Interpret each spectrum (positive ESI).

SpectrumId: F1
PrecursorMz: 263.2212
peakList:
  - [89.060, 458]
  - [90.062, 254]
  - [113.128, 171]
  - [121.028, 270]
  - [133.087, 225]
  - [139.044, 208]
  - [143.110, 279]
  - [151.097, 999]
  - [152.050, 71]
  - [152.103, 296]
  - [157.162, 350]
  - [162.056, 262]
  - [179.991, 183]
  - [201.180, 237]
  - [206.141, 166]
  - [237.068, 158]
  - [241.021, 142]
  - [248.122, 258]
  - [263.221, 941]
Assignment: [M+H]+ of C14H30O4, probably 2-[2-(2-octoxyethoxy)ethoxy]ethanol, CCCCCCCCOCCOCCOCCO. RT = 318 s

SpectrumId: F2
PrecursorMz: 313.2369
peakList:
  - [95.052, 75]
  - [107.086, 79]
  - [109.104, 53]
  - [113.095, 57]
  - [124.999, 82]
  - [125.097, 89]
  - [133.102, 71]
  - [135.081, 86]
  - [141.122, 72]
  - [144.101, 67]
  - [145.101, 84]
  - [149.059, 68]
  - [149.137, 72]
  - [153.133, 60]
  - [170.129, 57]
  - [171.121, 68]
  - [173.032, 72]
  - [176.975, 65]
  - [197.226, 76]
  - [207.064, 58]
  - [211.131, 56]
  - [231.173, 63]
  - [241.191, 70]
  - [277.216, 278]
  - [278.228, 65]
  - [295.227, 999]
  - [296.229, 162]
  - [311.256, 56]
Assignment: Ion C18H33O4+, likely [M+H]+ of C18H32O4; structure open. Confidence 0.74. RT = 325 s.
Peak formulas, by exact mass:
- 295.227 = C18H31O3+ (loss of H2O)
- 277.216 = C18H29O2+ (loss of 2 H2O)
- 231.173 = C16H23O+ (loss of C2H10O3)
- 211.131 = C12H19O3+
- 197.226 = C14H29+
- 149.059 = C9H9O2+
- 145.101 = C11H13+
- 135.081 = C9H11O+
- 133.102 = C10H13+
- 125.097 = C8H13O+
- 113.095 = C7H13O+
- 107.086 = C8H11+

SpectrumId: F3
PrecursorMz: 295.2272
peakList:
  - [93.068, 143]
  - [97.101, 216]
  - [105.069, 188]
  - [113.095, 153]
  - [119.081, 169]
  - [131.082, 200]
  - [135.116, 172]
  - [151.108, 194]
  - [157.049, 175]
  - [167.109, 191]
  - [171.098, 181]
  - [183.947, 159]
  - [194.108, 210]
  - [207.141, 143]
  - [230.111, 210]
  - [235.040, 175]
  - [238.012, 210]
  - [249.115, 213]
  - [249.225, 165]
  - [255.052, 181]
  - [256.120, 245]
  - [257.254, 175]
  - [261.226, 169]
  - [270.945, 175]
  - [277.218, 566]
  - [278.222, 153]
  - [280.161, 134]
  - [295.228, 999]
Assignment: Composition C18H31O3+; not identified further. Much of the strong signal is not assigned to this ion. RT = 325 s

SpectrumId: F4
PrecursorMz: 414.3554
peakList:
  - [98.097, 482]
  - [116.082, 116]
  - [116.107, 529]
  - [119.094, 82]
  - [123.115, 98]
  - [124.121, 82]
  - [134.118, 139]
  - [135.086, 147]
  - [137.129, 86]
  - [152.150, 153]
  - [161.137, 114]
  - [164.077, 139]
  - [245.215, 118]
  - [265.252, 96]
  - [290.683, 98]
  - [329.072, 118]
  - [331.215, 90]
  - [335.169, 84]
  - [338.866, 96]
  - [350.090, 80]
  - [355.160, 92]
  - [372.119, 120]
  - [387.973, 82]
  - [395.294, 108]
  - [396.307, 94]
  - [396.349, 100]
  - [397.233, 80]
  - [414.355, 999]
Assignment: Tentative formulas, best first: C24H48NO4+, score 0.58. The first would be C24H47NO4 as [M+H]+. If C24H48NO4+: peaks explained: 396.349 C24H46NO3+, 265.252 C18H33O+, 134.118 C6H16NO2+, 116.107 C6H14NO+, 98.097 C6H12N+. RT = 321 s

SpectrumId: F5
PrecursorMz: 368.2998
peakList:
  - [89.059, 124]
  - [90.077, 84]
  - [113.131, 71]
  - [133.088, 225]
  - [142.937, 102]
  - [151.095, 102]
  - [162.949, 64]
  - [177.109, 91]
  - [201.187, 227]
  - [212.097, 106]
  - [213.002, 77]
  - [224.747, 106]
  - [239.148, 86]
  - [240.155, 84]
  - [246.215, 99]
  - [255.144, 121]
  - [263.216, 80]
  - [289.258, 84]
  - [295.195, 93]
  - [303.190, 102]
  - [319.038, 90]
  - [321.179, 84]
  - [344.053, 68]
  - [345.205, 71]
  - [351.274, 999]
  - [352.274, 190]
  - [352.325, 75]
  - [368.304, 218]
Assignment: Losses from the precursor: NH3 to 351.274. Fragments with one fitting formula: 89.059 C4H9O2+. RT = 322 s

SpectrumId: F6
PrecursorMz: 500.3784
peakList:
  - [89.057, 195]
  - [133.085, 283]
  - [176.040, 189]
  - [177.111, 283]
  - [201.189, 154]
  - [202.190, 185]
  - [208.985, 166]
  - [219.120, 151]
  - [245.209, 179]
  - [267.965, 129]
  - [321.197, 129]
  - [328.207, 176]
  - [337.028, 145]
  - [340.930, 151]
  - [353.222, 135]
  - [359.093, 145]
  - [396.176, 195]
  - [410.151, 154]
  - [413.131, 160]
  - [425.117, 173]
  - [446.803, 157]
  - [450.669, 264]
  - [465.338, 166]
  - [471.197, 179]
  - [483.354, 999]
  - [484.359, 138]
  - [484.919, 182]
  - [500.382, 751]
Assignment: Tentative composition C24H54NO9+. The call may need more than this one scan. Much of the strong signal is not assigned to this ion. RT = 325 s

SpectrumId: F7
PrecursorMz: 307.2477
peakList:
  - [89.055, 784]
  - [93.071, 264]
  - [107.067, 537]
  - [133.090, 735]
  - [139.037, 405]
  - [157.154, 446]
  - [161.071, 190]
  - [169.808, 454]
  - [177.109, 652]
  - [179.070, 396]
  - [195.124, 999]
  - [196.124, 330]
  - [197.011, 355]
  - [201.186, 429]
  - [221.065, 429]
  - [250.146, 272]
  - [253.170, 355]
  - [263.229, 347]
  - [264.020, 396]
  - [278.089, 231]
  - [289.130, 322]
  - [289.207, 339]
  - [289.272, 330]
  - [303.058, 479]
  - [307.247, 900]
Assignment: Ion C16H35O5+, likely [M+H]+ of C16H34O5; structure open. Much of the strong signal is not assigned to this ion. RT = 321 s

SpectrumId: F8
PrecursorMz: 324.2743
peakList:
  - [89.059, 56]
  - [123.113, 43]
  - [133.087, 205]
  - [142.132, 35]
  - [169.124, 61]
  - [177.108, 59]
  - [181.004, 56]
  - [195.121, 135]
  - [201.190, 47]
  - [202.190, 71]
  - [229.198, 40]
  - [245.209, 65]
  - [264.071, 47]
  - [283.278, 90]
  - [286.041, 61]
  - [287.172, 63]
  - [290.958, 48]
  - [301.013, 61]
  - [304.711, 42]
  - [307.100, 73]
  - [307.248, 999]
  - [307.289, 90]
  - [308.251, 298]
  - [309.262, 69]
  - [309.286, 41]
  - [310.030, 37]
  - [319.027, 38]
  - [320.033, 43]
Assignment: Tentative composition C16H38NO5+. Confidence 0.65. RT = 320 s.
Ranked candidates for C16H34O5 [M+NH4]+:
- 50% CCCCCCCCOCCOCCOCCOCCO
- 50% not listed
Peak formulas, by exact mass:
- 307.248 = C16H35O5+ (loss of NH3)
- 195.121 = C8H19O5+
- 133.087 = C6H13O3+
- 89.059 = C4H9O2+

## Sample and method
Organism listed for the study: Homo sapiens
Acquired on: maXis
Material: personal beauty product
Method: UPLC-Q-TOF maXis positive mode
Data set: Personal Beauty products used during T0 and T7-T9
